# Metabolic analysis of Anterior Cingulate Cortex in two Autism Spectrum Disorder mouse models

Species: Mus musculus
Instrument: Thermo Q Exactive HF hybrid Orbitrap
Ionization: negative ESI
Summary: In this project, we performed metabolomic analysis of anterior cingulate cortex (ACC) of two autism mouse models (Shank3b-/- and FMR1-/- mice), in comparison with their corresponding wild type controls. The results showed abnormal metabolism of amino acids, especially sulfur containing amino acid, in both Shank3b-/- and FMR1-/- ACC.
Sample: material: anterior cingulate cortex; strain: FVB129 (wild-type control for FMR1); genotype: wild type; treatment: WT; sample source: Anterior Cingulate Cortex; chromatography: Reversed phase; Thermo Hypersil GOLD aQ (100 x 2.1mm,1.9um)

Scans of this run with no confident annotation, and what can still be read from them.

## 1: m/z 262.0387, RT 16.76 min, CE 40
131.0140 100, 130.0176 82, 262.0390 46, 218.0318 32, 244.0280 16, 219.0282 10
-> Likely metal adduct ion.

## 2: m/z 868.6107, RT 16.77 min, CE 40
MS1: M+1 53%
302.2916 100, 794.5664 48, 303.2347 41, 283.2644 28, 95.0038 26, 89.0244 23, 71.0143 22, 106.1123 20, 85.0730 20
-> Best ion formula, uncertain: C48H87NO10P-.

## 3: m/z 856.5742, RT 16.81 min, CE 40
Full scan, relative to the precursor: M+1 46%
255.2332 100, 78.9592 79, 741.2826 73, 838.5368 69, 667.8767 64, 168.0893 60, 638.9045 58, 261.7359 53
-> Best ion formula, uncertain: C46H83NO11P-. This scan alone may not settle the call.

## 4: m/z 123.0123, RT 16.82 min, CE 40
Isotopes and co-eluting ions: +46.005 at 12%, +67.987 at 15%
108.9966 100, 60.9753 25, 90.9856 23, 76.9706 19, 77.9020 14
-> Best ion formula, uncertain: C3H7O3S-.
Fragment ions: m/z 108.9966 C2H5O3S- loss of CH2; m/z 90.9856 C2H3O2S- loss of CH4O; m/z 76.9706 CHO2S- loss of C2H6O; m/z 60.9753 CHOS- loss of C2H6O2

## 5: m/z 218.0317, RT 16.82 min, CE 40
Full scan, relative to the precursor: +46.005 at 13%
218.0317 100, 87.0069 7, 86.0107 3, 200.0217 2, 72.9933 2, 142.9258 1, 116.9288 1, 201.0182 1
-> Mass differences fit H2O to 200.0217.

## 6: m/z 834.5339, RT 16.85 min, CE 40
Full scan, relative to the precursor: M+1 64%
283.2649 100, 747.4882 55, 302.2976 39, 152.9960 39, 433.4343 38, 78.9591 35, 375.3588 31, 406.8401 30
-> Ion formula C46H77NO10P-; adduct and structure open. This scan alone may not settle the call.

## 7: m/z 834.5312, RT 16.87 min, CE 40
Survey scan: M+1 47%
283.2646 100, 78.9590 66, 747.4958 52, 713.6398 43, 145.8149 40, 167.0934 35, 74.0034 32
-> Ion C46H77NO10P-, likely [M-H]- of C46H78NO10P; structure open. Class: Glycerophospholipids.
Fragment ions: m/z 283.2646 C18H35O2-; m/z 167.0934 C6H15O5-; m/z 78.9590 O3P-

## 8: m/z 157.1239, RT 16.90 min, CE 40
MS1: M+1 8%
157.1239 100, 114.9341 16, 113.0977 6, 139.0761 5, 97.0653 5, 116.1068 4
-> Ion C9H17O2-, likely [M-H]- of C9H18O2; structure open.

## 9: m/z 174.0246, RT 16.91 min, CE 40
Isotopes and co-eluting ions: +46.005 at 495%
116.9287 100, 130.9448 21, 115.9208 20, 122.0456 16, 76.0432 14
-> Likely inorganic or metal-containing ion.

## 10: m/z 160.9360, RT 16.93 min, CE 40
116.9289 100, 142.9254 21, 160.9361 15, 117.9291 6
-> Likely inorganic or metal-containing ion.

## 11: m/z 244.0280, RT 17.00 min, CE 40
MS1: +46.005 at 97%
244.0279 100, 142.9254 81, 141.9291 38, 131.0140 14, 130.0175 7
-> Likely inorganic or metal-containing ion.
